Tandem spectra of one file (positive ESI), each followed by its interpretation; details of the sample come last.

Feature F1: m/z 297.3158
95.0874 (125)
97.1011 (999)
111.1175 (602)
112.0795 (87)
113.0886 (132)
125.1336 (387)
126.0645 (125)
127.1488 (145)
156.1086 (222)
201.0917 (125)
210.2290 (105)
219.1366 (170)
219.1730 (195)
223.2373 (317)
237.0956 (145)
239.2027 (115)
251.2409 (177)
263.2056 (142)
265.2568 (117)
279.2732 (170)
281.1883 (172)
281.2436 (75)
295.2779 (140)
Ion formula probably C20H41O+. Elutes at 521 s.

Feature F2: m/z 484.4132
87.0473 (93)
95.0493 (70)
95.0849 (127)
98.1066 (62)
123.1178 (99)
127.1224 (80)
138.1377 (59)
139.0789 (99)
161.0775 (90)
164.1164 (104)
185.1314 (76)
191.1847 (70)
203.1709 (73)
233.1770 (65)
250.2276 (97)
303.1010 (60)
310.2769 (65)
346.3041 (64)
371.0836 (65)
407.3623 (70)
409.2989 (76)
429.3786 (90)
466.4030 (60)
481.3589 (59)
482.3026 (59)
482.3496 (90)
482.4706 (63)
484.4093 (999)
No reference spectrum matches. No formula scored well. Neutral losses: H2O to 466.4030. Low-mass fragments fit 127.1224 C7H15N2+, 123.1178 C9H15+. Elutes at 526 s.

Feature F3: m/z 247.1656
124.0872 (999) = C6H10N3+
148.0832 (67)
173.0695 (61)
200.0744 (67)
206.0382 (58)
230.1348 (110)
232.0791 (75)
247.1663 (321) = C12H19N6+ precursor
Ion formula probably C12H19N6+. A better scan would help confirm this. Elutes at 516 s.

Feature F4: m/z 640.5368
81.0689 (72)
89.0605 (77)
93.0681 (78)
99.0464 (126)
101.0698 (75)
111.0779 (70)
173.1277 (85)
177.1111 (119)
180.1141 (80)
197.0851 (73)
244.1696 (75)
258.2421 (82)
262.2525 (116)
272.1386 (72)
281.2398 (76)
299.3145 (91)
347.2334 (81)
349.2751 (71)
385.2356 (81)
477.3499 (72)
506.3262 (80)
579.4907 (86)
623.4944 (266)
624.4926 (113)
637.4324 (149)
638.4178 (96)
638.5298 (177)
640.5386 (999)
Ion formula probably C34H74NO9+. A better scan would help confirm this. Elutes at 511 s.

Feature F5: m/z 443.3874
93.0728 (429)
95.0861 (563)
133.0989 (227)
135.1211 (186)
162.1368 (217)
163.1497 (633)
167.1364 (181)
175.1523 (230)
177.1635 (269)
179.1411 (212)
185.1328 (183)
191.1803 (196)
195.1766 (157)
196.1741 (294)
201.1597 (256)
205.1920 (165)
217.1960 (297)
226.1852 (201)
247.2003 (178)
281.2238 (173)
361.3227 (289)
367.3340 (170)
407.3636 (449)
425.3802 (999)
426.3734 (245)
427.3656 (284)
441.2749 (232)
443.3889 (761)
The ion is C30H51O2+. Much of the strong signal is not assigned to this ion. Elutes at 524 s.

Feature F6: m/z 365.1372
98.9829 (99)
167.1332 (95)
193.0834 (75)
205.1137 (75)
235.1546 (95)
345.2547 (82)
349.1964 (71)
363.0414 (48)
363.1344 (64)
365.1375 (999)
Ion formula probably C20H22NaO5+. Another ion of the same compound would help confirm this. Elutes at 510 s.

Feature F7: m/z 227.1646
99.0448 (317) = C5H7O2+
109.1035 (194)
149.1331 (284) = C11H17+
171.1398 (402) = C10H19O2+
209.1492 (549)
227.1654 (999) = C13H23O3+ precursor
Ion formula probably C13H23O3+. Elutes at 536 s.
Candidates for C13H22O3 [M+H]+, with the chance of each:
CC1=C(C)C(=O)CC(C(C)C(O)C(C)C)O1, p=0.16
COC(=O)C1CC(C)(C)C2CCC(C)C12O, p=0.04
CC12CCC(O)C(C)(C)C13CCC(C2)OO3, p=0.04
not listed, p=0.76

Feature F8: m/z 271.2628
103.0747 (54) = C5H11O2+
104.0759 (37)
117.0914 (31) = C6H13O2+
121.0863 (44)
131.1088 (38)
185.1569 (20)
205.1046 (18)
211.1299 (37)
225.2172 (26)
230.1058 (37)
243.2318 (431) = C15H31O2+
244.2342 (103)
252.1665 (25)
261.2433 (101)
262.2444 (25)
271.2621 (999) = C17H35O2+ precursor
Tentatively Ethyl pentadecanoate, CCCCCCCCCCCCCCC(=O)OCC or a related isomer (C17H34O2, [M+H]+). A better scan would help confirm this. Elutes at 512 s.
Candidates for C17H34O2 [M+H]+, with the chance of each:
Ethyl pentadecanoate, CCCCCCCCCCCCCCC(=O)OCC, p=0.64
not listed, p=0.36

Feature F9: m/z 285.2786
95.0863 (83) = C7H11+
97.0616 (64)
101.0600 (42) = C5H9O2+
103.0783 (50)
111.0770 (29)
125.1335 (54) = C9H17+
151.0799 (60)
174.1604 (32)
187.1631 (32)
195.1829 (67)
219.2088 (22)
220.2180 (42)
230.8983 (56)
238.2310 (35)
239.2439 (67)
240.2320 (54)
247.1813 (53)
251.1663 (25)
257.1850 (42)
257.2466 (999) = C16H33O2+
258.2440 (136)
259.2501 (50)
267.2617 (43)
275.2583 (59)
276.2627 (32)
283.2650 (31)
285.2791 (975) = C18H37O2+ precursor
Likely ethyl hexadecanoate, CCCCCCCCCCCCCCCC(=O)OCC or a close isomer (C18H36O2, [M+H]+). Elutes at 527 s.
Candidates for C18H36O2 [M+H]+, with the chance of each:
ethyl hexadecanoate, CCCCCCCCCCCCCCCC(=O)OCC, p=0.34
stearic acid, CCCCCCCCCCCCCCCCCC(=O)O, p=0.06
not listed, p=0.60

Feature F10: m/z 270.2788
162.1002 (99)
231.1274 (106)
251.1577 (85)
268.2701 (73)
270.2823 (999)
Ion formula probably C17H36NO+. Elutes at 520 s.

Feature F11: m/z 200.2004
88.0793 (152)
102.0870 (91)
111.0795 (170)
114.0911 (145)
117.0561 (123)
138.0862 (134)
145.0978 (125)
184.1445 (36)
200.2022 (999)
Ion C12H26NO+, likely [M+H]+ of C12H25NO; structure open. Elutes at 512 s.

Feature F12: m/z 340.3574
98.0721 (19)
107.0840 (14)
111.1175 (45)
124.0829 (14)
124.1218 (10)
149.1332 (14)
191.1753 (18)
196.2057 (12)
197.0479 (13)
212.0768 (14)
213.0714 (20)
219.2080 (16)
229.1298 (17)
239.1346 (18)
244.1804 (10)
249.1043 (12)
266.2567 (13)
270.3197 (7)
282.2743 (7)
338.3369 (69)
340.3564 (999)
Ion formula probably C22H46NO+. A better scan would help confirm this. Elutes at 518 s.

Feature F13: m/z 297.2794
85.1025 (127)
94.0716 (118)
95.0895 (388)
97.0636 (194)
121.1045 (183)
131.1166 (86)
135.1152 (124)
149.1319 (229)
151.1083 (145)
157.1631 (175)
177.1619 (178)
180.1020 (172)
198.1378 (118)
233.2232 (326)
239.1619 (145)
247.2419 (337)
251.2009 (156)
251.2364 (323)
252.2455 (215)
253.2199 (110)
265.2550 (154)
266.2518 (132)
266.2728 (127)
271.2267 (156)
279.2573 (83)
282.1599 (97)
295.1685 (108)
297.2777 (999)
The ion is C19H37O2+. A better scan would help confirm this. Elutes at 517 s.

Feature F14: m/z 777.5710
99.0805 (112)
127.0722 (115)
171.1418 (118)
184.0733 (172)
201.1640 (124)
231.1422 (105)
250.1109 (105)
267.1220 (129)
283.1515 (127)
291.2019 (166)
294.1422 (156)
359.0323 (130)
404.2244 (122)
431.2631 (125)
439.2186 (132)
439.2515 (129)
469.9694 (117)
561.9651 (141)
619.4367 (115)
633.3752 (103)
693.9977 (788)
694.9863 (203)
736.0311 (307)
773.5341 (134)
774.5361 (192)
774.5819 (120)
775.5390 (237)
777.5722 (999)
Ion formula probably C40H82NaO12+. Another ion of the same compound would help confirm this. Much of the strong signal is not assigned to this ion. Elutes at 510 s.

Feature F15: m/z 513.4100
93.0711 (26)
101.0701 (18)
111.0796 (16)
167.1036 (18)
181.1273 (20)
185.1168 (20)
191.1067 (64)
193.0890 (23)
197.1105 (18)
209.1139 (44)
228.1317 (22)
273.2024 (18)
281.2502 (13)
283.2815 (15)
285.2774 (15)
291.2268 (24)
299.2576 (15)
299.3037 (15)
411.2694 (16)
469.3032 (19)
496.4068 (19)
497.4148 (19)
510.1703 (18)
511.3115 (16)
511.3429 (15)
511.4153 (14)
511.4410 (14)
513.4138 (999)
Ion formula probably C28H58NaO6+. Another ion of the same compound would help confirm this. Elutes at 515 s.

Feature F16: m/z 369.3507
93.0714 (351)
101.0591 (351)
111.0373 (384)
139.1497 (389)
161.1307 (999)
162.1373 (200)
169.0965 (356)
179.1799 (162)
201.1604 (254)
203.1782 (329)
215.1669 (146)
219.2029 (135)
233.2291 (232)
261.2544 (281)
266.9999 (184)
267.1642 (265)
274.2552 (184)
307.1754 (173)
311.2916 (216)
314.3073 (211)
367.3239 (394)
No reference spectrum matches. No formula scored well. Low-mass fragments fit 139.1497 C10H19+, 93.0714 C7H9+. Elutes at 532 s.

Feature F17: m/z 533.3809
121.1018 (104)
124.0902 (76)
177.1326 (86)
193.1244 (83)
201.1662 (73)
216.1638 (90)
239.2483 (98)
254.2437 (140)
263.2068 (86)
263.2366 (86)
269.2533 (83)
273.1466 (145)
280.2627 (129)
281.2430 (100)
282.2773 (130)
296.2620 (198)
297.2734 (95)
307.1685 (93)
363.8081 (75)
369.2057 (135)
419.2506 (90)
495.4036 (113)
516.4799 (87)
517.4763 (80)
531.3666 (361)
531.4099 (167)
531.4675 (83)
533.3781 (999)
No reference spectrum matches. No formula scored well. Low-mass fragments fit 121.1018 C9H13+. Elutes at 519 s.

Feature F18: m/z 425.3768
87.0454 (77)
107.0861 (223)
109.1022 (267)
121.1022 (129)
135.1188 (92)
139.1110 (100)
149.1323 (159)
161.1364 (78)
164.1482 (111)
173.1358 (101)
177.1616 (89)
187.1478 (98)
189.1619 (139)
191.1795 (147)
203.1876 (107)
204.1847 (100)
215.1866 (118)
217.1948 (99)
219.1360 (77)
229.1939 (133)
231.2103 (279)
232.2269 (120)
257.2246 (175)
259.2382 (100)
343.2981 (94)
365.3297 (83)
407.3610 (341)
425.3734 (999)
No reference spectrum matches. No formula scored well. Low-mass fragments fit 121.1022 C9H13+, 109.1022 C8H13+, 107.0861 C8H11+, 87.0454 C4H7O2+. Elutes at 525 s.

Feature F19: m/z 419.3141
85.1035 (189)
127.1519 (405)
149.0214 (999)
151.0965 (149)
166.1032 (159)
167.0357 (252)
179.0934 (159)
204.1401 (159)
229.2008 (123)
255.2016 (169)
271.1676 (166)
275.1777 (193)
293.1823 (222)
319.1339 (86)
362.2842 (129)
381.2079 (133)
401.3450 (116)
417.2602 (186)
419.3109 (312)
Ion C26H43O4+, likely [M+H]+ of C26H42O4; structure open. Much of the strong signal is not assigned to this ion. Elutes at 527 s.

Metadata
Source: Homo sapiens
Acquired on: maXis
Preparation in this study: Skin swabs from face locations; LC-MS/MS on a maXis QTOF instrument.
Run details: time: day 1, 24 hours after first use; material: facial skin swab; treatment: Colgate facial cleanser
Dataset: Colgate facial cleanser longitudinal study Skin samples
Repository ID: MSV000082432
